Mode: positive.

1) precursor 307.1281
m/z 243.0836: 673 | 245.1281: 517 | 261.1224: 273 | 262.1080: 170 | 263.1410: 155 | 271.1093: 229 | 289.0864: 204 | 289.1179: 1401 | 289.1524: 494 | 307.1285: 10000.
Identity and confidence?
Not annotated. Eluted at 1.8 min.

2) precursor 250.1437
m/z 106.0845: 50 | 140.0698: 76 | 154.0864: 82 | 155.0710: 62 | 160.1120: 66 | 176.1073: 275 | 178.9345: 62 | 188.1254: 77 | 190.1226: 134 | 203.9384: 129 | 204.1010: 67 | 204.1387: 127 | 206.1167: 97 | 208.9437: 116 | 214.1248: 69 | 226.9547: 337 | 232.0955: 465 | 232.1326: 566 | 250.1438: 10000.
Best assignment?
Small ions: 160.1120 C11H14N+, 155.0710 C8H11O3+, 154.0864 C8H12NO2+. Eluted at 1.9 min.

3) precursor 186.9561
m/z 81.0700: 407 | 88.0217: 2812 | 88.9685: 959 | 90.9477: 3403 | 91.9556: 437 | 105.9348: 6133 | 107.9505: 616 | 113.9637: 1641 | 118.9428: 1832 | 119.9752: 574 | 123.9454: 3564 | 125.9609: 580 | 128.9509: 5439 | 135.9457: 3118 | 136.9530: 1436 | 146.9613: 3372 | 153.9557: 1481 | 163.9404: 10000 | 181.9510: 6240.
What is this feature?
Likely inorganic or metal-containing ion. Confidence 0.80. Eluted at 1.6 min.

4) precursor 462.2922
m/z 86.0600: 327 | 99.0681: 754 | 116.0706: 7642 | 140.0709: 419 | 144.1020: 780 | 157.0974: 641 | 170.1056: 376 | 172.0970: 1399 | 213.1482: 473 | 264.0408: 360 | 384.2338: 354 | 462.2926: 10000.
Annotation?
Small ions: 172.0970 C8H14NO3+, 157.0974 C7H13N2O2+, 144.1020 C7H14NO2+, 140.0709 C7H10NO2+, 116.0706 C5H10NO2+. Eluted at 1.8 min.

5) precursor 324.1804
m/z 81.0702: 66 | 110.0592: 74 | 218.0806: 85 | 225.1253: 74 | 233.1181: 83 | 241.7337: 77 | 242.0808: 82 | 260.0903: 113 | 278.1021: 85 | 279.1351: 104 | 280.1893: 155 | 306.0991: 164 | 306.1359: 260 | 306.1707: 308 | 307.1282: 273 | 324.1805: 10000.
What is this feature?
Small ions: 81.0702 C6H9+. Eluted at 1.9 min.

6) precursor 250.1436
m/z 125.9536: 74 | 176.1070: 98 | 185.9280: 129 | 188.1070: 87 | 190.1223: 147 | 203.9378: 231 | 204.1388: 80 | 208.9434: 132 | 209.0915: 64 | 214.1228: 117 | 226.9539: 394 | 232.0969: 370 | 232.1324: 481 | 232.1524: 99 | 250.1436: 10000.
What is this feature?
Unassigned. Eluted at 1.8 min.

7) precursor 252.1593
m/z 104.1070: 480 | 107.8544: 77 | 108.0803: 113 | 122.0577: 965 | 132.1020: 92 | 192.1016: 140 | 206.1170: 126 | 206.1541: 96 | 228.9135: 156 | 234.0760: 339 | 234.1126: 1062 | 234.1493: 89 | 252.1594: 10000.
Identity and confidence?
Small ions: 132.1020 C6H14NO2+, 108.0803 C7H10N+, 104.1070 C5H14NO+. Eluted at 1.6 min.

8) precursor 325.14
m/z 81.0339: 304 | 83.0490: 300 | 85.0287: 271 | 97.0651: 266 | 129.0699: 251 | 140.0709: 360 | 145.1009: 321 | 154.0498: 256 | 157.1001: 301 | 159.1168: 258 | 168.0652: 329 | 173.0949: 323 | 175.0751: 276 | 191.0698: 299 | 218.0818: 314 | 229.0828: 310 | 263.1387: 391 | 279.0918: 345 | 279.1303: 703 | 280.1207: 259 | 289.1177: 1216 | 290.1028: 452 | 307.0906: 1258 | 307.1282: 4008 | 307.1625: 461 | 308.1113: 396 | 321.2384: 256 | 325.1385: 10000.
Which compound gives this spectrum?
Small ions: 159.1168 C12H15+, 154.0498 C7H8NO3+, 145.1009 C11H13+, 140.0709 C7H10NO2+, 129.0699 C10H9+, 97.0651 C6H9O+, 85.0287 C4H5O2+, 83.0490 C5H7O+, 81.0339 C5H5O+. Eluted at 1.8 min.

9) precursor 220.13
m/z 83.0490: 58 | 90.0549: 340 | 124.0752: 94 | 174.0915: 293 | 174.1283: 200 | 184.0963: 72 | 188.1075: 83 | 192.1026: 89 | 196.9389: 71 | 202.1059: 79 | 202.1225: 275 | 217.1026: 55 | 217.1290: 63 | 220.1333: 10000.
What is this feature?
Small ions: 90.0549 C3H8NO2+, 83.0490 C5H7O+. Eluted at 1.8 min.

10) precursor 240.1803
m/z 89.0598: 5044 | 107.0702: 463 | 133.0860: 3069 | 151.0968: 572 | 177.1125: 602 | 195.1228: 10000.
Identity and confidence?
Small ions: 151.0968 C6H15O4+. Eluted at 1.6 min.

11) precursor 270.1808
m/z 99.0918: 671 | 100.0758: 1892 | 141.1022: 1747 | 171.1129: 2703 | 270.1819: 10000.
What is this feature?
Small ions: 171.1129 C8H15N2O2+, 141.1022 C7H13N2O+, 100.0758 C5H10NO+, 99.0918 C5H11N2+. Eluted at 1.7 min.

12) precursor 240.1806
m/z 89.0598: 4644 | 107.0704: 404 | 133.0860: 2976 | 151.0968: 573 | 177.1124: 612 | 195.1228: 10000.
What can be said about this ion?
Small ions: 151.0968 C6H15O4+. Eluted at 1.7 min.

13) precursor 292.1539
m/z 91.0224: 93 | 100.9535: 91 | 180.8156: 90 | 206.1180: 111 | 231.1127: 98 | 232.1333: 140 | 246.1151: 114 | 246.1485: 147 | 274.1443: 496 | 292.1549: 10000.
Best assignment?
Not annotated. Eluted at 1.7 min.

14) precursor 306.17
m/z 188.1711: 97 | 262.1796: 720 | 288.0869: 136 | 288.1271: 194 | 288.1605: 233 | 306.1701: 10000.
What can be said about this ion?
Unknown. Eluted at 1.7 min.

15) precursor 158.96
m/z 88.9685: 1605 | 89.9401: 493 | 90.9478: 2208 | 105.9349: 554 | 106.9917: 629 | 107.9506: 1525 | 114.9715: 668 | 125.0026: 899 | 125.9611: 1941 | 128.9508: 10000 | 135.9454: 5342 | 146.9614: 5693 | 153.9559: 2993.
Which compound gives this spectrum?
Likely inorganic or metal-containing ion. Confidence 0.80. Eluted at 1.6 min.

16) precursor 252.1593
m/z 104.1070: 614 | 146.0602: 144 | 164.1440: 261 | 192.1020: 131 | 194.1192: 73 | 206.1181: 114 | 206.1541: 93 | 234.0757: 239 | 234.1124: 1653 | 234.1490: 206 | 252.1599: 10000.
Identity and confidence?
Small ions: 164.1440 C11H18N+, 104.1070 C5H14NO+. Eluted at 1.7 min.

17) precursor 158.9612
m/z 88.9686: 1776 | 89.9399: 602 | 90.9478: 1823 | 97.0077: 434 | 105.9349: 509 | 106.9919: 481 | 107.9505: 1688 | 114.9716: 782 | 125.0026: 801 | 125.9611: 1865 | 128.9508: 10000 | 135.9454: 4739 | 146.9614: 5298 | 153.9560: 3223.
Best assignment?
Likely inorganic or metal-containing ion. Confidence 0.80. Eluted at 1.8 min.

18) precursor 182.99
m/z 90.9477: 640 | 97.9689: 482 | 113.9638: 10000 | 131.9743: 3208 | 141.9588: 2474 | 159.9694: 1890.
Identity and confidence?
Likely inorganic or metal-containing ion. Confidence 0.80. Eluted at 1.7 min.

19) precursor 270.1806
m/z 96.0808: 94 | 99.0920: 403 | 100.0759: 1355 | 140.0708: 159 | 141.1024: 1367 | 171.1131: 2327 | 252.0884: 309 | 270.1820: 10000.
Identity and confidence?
Small ions: 171.1131 C8H15N2O2+, 141.1024 C7H13N2O+, 140.0708 C7H10NO2+, 100.0759 C5H10NO+, 99.0920 C5H11N2+. Eluted at 1.7 min.

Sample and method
Source given for the study: environmental samples
MS platform: Q Exactive
Sample metadata: material: coral reef seawater dissolved organic matter; setting: coral reef; extract: PPL solid phase extraction
Study: Coral Reef DOM - HRAMP
Keywords: Coral reef, DOM, Dissolved Organic Matter, Environmental Metabolomics
